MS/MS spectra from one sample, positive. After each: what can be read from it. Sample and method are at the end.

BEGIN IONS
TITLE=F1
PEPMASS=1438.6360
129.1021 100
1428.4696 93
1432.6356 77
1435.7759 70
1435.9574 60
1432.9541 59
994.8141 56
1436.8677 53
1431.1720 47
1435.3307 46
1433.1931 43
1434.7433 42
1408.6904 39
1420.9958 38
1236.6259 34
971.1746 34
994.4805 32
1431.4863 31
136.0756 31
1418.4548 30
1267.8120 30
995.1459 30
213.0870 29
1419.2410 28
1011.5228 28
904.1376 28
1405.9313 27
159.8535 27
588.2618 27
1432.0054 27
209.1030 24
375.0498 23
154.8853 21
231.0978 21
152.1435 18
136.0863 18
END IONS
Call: By mass alone: 152.1435 C10H18N+, 136.0756 C8H10NO+, 129.1021 C6H13N2O+. Often a marker: 136.0756 (tyrosine immonium); isomers are possible. Retention time: 473 s.

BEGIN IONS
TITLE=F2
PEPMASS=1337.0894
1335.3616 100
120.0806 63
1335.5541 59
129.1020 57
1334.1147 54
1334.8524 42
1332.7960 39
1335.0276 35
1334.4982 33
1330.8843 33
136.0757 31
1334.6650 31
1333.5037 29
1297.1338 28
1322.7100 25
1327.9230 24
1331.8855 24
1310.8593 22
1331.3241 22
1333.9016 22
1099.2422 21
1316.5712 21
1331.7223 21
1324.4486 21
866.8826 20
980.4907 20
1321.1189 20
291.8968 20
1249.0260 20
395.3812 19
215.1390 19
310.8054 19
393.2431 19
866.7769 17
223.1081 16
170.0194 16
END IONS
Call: By mass alone: 136.0757 C8H10NO+, 129.1020 C6H13N2O+, 120.0806 C8H10N+. Often a marker: 136.0757 (tyrosine immonium), 120.0806 (phenylalanine immonium); isomers are possible. Retention time: 468 s.

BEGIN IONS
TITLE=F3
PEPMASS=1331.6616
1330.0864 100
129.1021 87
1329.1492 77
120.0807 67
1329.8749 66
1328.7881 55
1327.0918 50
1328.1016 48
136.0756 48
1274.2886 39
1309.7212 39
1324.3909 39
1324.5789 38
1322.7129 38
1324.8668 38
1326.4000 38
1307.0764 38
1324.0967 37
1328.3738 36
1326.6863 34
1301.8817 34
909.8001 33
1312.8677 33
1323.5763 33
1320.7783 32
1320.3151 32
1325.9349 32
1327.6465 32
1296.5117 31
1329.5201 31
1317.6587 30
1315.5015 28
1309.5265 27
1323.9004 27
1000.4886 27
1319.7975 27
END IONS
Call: By mass alone: 136.0756 C8H10NO+, 129.1021 C6H13N2O+, 120.0807 C8H10N+. Often a marker: 136.0756 (tyrosine immonium), 120.0807 (phenylalanine immonium); isomers are possible. Retention time: 469 s.

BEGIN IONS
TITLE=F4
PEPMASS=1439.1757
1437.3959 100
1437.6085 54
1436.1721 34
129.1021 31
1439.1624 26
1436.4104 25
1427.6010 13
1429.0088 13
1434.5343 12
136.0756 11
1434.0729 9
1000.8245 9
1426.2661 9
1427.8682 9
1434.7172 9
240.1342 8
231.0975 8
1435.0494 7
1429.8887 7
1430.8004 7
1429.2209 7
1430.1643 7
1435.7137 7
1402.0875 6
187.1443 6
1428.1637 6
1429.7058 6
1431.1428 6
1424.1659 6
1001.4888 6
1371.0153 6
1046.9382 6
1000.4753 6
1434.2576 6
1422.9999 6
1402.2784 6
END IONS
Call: By mass alone: 136.0756 C8H10NO+, 129.1021 C6H13N2O+. Retention time: 473 s.

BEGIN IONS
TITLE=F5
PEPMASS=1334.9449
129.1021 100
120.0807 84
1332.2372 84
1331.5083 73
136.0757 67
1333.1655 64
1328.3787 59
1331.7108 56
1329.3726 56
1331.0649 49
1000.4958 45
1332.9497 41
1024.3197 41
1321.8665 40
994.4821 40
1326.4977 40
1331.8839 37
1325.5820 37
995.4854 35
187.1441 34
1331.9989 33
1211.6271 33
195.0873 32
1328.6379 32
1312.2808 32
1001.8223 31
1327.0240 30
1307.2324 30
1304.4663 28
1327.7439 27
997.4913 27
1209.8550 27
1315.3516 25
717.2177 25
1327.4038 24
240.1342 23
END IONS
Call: By mass alone: 136.0757 C8H10NO+, 129.1021 C6H13N2O+, 120.0807 C8H10N+. Often a marker: 136.0757 (tyrosine immonium), 120.0807 (phenylalanine immonium); isomers are possible. Retention time: 468 s.

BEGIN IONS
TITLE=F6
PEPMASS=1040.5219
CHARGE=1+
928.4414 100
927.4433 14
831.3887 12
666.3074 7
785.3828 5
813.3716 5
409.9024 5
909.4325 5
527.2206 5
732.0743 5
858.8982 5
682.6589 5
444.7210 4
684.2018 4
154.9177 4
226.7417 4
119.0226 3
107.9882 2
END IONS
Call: Best ion formula, uncertain: C52H75KN9O11+. This ion alone may not settle the call. Retention time: 449 s.

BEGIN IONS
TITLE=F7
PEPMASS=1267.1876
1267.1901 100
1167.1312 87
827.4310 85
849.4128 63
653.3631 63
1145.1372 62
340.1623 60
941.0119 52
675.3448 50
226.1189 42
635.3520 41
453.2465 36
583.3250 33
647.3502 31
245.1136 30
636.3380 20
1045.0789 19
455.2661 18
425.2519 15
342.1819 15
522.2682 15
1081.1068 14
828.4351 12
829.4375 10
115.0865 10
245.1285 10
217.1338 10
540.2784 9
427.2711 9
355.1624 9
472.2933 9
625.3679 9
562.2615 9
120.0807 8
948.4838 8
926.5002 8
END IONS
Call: By mass alone: 120.0807 C8H10N+, 115.0865 C5H11N2O+. Retention time: 452 s.

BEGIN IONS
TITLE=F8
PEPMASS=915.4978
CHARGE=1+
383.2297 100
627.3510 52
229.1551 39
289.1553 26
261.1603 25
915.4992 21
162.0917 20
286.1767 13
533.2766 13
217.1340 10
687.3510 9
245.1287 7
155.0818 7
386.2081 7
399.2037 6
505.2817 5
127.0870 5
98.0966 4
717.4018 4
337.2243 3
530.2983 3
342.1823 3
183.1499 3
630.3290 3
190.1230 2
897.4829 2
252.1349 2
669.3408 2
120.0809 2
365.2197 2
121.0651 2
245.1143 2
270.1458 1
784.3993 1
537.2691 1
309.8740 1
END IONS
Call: Likely formula C48H66N8O10 ([M+H]+, ion C48H67N8O10+). Retention time: 446 s.
Peak formulas, by exact mass: 915.4992: C48H67N8O10+ (precursor) | 399.2037: C22H23N8+ | 383.2297: C19H27N8O+ | 289.1553: C16H21N2O3+ | 261.1603: C15H21N2O2+ | 245.1287: C14H17N2O2+ | 229.1551: C11H21N2O3+ | 217.1340: C13H17N2O+ | 162.0917: C10H12NO+ | 155.0818: C7H11N2O2+ | 127.0870: C6H11N2O+ | 98.0966: C6H12N+

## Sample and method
Acquired on: Orbitrap Fusion Lumos
Preparation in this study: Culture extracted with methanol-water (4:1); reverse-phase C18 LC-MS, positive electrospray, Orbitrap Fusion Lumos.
Run details: run type: medium control; material: culture; extract: methanol-water (4:1); method: C18 reverse phase, positive ESI, Orbitrap Fusion Lumos; treatment: cholic acid and deoxycholic acid without GR-7
Dataset: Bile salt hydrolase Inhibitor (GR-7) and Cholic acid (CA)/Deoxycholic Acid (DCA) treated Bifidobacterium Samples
Keywords: Bifidobacterium, Bile Acids, GR-7
